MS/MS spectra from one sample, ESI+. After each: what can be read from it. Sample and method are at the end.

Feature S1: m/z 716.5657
55.0545 [0.05] "C4H7+"
56.0497 [0.09] "C3H6N+"
57.0702 [0.03]
59.0494 [0.04]
60.0446 [0.02]
67.0543 [0.08] "C5H7+"
69.0699 [0.05] "C5H9+"
79.0542 [0.05] "C6H7+"
81.0698 [0.07] "C6H9+"
82.0651 [0.21] "C5H8N+"
83.0854 [0.03]
93.0699 [0.04]
95.0854 [0.05] "C7H11+"
96.0807 [0.05] "C6H10N+"
97.1011 [0.02]
107.0854 [0.02]
121.1010 [0.02]
252.2684 [0.15] "C17H34N+"
264.2684 [1.00] "C18H34N+"
272.2585 [0.03]
282.2787 [0.06] "C18H36NO+"
506.4923 [0.05] "C33H64NO2+"
518.4930 [0.25] "C34H64NO2+ (loss of C6H14O7)"
520.5093 [0.03]
536.5032 [0.13] "C34H66NO3+ (loss of C6H12O6)"
Assignment: Probably HexCer 34:1;O3, C40H77NO9, as [M+H]+. tR 3.8 min.

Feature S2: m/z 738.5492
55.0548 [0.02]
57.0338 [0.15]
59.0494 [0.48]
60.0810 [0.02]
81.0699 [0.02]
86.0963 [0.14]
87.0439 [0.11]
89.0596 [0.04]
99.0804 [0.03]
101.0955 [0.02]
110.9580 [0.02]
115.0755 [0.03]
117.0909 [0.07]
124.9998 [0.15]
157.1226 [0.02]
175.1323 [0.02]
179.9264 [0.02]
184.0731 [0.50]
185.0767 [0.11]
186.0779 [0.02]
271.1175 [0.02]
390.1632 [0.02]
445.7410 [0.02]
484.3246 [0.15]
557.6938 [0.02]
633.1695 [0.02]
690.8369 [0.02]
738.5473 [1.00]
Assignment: Candidate ion formulas, none certain: C40H77NNaO9+ (86% of fragment height). Low-mass fragments fit 117.0909 C6H13O2+, 115.0755 C6H11O2+, 99.0804 C6H11O+, 89.0596 C4H9O2+, 87.0439 C4H7O2+, 86.0963 C5H12N+, 59.0494 C3H7O+, 57.0338 C3H5O+. tR 3.8 min.

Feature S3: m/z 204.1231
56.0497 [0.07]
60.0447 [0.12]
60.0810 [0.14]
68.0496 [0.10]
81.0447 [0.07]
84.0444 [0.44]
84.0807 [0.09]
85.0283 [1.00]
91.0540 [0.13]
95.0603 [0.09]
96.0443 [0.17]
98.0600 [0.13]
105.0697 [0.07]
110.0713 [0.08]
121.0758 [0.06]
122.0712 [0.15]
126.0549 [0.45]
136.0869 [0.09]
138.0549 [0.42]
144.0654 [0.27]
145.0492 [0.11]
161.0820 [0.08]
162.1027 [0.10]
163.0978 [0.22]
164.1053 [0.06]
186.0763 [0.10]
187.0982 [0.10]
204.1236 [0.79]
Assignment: Best ion formula, uncertain: C10H14N5+. This spectrum alone may not be enough to confirm it. tR 3.8 min.

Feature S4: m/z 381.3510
55.0545 [0.13] "C4H7+"
67.0543 [0.20] "C5H7+"
69.0699 [0.19] "C5H9+"
79.0542 [0.12] "C6H7+"
81.0698 [0.50] "C6H9+"
83.0854 [0.19] "C6H11+"
91.0541 [0.10] "C7H7+"
93.0698 [0.19] "C7H9+"
95.0854 [0.46] "C7H11+"
97.1010 [0.10] "C7H13+"
105.0698 [0.20] "C8H9+"
107.0854 [0.22] "C8H11+"
109.1011 [0.34] "C8H13+"
119.0855 [0.19] "C9H11+"
121.1010 [0.19] "C9H13+"
123.1167 [0.15] "C9H15+"
133.1010 [0.15] "C10H13+"
135.1167 [0.24] "C10H15+"
145.1010 [0.11] "C11H13+"
147.1166 [0.38] "C11H15+"
149.1322 [0.17] "C11H17+"
159.1167 [0.17] "C12H15+"
161.1323 [0.32] "C12H17+"
163.1478 [0.08] "C12H19+"
173.1322 [0.11] "C13H17+"
175.1483 [0.14] "C13H19+"
203.1796 [0.09] "C15H23+ (loss of C13H22)"
381.3512 [1.00] "C28H45+ precursor"
Assignment: C28H45+; most likely C28H46O as [M+H-H2O]+. No structure assigned. Likely class: Steroids and steroid derivatives. tR 3.9 min.
Candidates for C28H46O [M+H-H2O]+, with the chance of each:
- 24-Methylenecholesterol, C=C(CCC(C)C1CCC2C3CC=C4CC(O)CCC4(C)C3CCC12C)C(C)C: 0.12
- none of these: 0.88

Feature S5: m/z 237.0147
61.0109 [0.58] "C2H5S+ (loss of C8H4N2OS)"
86.0058 [0.32] "C3H4NS+ (loss of C7H5NOS)"
110.0710 [0.02]
152.0164 [0.82] "C7H6NOS+ (loss of C3H3NS)"
164.0166 [0.05] "C8H6NOS+ (loss of C2H3NS)"
177.0116 [0.74] "C8H5N2OS+ (loss of C2H4S)"
191.0273 [0.15] "C9H7N2OS+ (loss of CH2S)"
193.9729 [0.05]
237.0151 [1.00] "C10H9N2OS2+ precursor"
Assignment: Tentatively 2-(4,5-dihydro-1,3-thiazol-2-yl)-1,3-benzothiazol-6-ol, Oc1ccc2nc(C3=NCCS3)sc2c1 (C10H8N2OS2, [M+H]+). Likely class: Benzothiazoles. tR 3.9 min.
Candidates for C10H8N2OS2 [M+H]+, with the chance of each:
- 2-(4,5-dihydro-1,3-thiazol-2-yl)-1,3-benzothiazol-6-ol, Oc1ccc2nc(C3=NCCS3)sc2c1: 0.50
- 2-(4,5-dihydro-1,3-thiazol-2-yl)-1,2-benzothiazol-3-one, O=c1c2ccccc2sn1C1=NCCS1: 0.04
- 2-(4,5-dihydro-1,3-thiazol-2-yl)-1,3-benzothiazol-4-ol, Oc1cccc2sc(C3=NCCS3)nc12: 0.04
- none of these: 0.42

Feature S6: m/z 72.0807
53.0389 [0.02]
55.0181 [0.02]
55.0545 [0.54] "C4H7+ (loss of NH3)"
56.0498 [0.03] "C3H6N+ (loss of CH4)"
57.0576 [0.16]
70.0652 [0.01]
72.0808 [1.00] "C4H10N+ precursor"
Assignment: Ion formula C4H10N+; adduct and structure open. tR 3.9 min.

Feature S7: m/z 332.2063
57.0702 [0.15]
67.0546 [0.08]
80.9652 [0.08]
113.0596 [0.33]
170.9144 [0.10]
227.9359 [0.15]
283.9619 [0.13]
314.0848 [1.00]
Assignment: Best ion formula, uncertain: C16H30NO6+. A better scan would help confirm this. tR 3.9 min.

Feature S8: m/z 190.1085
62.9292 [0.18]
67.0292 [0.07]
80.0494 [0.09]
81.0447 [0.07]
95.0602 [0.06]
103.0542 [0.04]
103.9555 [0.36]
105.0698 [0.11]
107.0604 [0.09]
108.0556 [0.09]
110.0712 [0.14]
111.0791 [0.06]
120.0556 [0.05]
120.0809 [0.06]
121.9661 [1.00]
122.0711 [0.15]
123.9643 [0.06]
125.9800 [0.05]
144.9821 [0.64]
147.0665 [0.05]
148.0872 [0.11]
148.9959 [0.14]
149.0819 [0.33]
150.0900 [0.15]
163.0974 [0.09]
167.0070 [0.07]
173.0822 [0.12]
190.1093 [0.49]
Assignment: Ion formula C9H12N5+; adduct and structure open. A better scan would help confirm this. Much of the strong signal is not assigned to this ion. tR 3.9 min.

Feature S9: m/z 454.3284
55.0546 [0.07] "C4H7+"
57.0337 [0.10] "C3H5O+"
57.0701 [0.12] "C4H9+"
67.0542 [0.04]
69.0699 [0.11] "C5H9+"
71.0856 [0.10] "C5H11+"
75.0439 [0.05] "C3H7O2+"
81.0699 [0.05] "C6H9+"
83.0855 [0.10] "C6H11+"
85.1010 [0.05] "C6H13+"
95.0855 [0.07] "C7H11+"
97.1012 [0.12] "C7H13+"
98.9841 [0.05] "H4O4P+"
109.1012 [0.05] "C8H13+"
111.1166 [0.04] "C8H15+"
112.9997 [1.00] "CH6O4P+"
169.0260 [0.96] "C4H10O5P+"
268.3000 [0.03]
409.2712 [0.05] "C20H42O6P+ (loss of C2H7N)"
Assignment: Best ion formula, uncertain: C22H49NO6P+. tR 4.0 min.

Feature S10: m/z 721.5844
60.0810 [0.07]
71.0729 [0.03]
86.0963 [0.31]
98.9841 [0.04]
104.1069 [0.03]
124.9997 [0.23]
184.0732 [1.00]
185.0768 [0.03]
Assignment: Candidate ion formulas, none certain: C39H82N2O7P+ (97% of fragment height). Top candidate: [M+H]+ of C39H81N2O7P. Assuming C39H82N2O7P+: assigned ions: 184.0732 C5H15NO4P+, 124.9997 C2H6O4P+, 86.0963 C5H12N+, 60.0810 C3H10N+. tR 4.0 min.

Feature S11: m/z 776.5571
55.0545 [0.09] "C4H7+"
57.0338 [0.05] "C3H5O+"
60.0809 [0.06] "C3H10N+"
67.0543 [0.26] "C5H7+"
69.0700 [0.08] "C5H9+"
79.0542 [0.28] "C6H7+"
81.0699 [0.17] "C6H9+"
86.0964 [0.31] "C5H12N+"
91.0542 [0.30] "C7H7+"
93.0698 [0.20] "C7H9+"
95.0492 [0.04] "C6H7O+"
95.0855 [0.13] "C7H11+"
98.9840 [0.04] "H4O4P+"
105.0699 [0.15] "C8H9+"
107.0854 [0.08] "C8H11+"
117.0699 [0.09] "C9H9+"
119.0855 [0.09] "C9H11+"
121.1009 [0.05] "C9H13+"
124.9998 [0.22] "C2H6O4P+"
129.0696 [0.05] "C10H9+"
131.0854 [0.08] "C10H11+"
133.1011 [0.05] "C10H13+"
145.1010 [0.05] "C11H13+"
184.0733 [1.00] "C5H15NO4P+"
294.3154 [0.10] "C20H40N+"
307.3000 [0.04]
385.2733 [0.80] "C25H37O3+"
392.2920 [0.23] "C20H43NO4P+"
Assignment: Best ion formula, uncertain: C45H79NO7P+. Likely class: Glycerophospholipids. tR 4.0 min.

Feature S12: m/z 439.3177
57.0338 [0.07] "C3H5O+"
57.0701 [0.17] "C4H9+"
71.0855 [0.12] "C5H11+"
75.0441 [0.23] "C3H7O2+"
85.1011 [0.08] "C6H13+"
112.9997 [1.00] "CH6O4P+"
169.0259 [0.03]
327.3257 [0.03]
Assignment: [M+H]+ of C22H47O6P; a weak lead is mLPA(O-18:0), CCCCCCCCCCCCCCCCCCOCC(O)COP(=O)(O)OC or something close to it. Likely class: Glycerophospholipids. tR 4.0 min.
Candidates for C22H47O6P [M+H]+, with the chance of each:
- mLPA(O-18:0), CCCCCCCCCCCCCCCCCCOCC(O)COP(=O)(O)OC: 0.70
- none of these: 0.30

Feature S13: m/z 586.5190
55.0546 [0.04] "C4H7+"
56.0498 [0.05] "C3H6N+"
59.0495 [0.04]
67.0544 [0.07] "C5H7+"
69.0699 [0.03]
79.0543 [0.07] "C6H7+"
81.0699 [0.06] "C6H9+"
82.0651 [0.22] "C5H8N+"
91.0542 [0.05] "C7H7+"
93.0699 [0.06] "C7H9+"
95.0856 [0.06] "C7H11+"
96.0807 [0.05] "C6H10N+"
105.0699 [0.03]
107.0854 [0.03]
252.2690 [0.05] "C17H34N+"
264.2685 [1.00] "C18H34N+"
282.2790 [0.11] "C18H36NO+"
284.2584 [0.04] "C17H34NO2+"
550.5009 [0.02]
568.5116 [0.07]
Assignment: A weak lead: Cer 38:5;O2, C38H67NO3, [M+H]+. tR 4.0 min.

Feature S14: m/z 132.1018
69.0700 [0.06] "C5H9+ (loss of CH5NO2)"
86.0964 [1.00] "C5H12N+ (loss of CH2O2)"
90.0549 [0.25] "C3H8NO2+ (loss of C3H6)"
132.1018 [0.02] "C6H14NO2+ precursor"
Assignment: [M+H]+ of C6H13NO2; a weak lead is Leucine, CC(C)CC(N)C(=O)O or something close to it. Likely class: Carboxylic acids and derivatives. tR 4.0 min.
Candidates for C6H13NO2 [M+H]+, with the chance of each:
- Leucine, CC(C)CC(N)C(=O)O: 0.55
- Isoleucine, CCC(C)C(N)C(=O)O: 0.06
- none of these: 0.39

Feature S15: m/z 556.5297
55.0546 [0.09] "C4H7+"
56.0498 [0.09] "C3H6N+"
57.0702 [0.18] "C4H9+"
60.0446 [1.00] "C2H6NO+"
67.0543 [0.12] "C5H7+"
69.0699 [0.10] "C5H9+"
71.0856 [0.10] "C5H11+"
79.0542 [0.06] "C6H7+"
81.0698 [0.12] "C6H9+"
82.0651 [0.07] "C5H8N+"
83.0855 [0.07] "C6H11+"
85.1012 [0.05] "C6H13+"
86.0600 [0.05] "C4H8NO+"
93.0699 [0.06] "C7H9+"
95.0855 [0.12] "C7H11+"
97.1012 [0.05] "C7H13+"
109.1011 [0.05] "C8H13+"
252.2685 [0.05] "C17H34N+"
256.2631 [0.11] "C16H34NO+"
264.2685 [0.31] "C18H34N+"
265.2505 [0.05]
270.2788 [0.04] "C17H36NO+"
282.2789 [0.36] "C18H36NO+"
300.2894 [0.24] "C18H38NO2+"
318.3001 [0.11] "C18H40NO3+"
520.5085 [0.10] "C34H66NO2+ (loss of 2 H2O)"
538.5195 [0.83] "C34H68NO3+ (loss of H2O)"
556.5300 [0.18] "C34H70NO4+ precursor"
Assignment: Probably Cer 34:0;O3, C34H69NO4, as [M+H]+. tR 4.0 min.

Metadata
Organism or sample type: Mus musculus
MS platform: Q Exactive
Health: Chagas disease
Treatment: Trypanosoma cruzi infection
Time: 12 days post infection
Distance from anus: 25 cm
Setting: jejunum
Method: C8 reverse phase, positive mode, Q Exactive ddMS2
Material: small intestine tissue
Title: Mice GIMap Small-Intestine Positive
Repository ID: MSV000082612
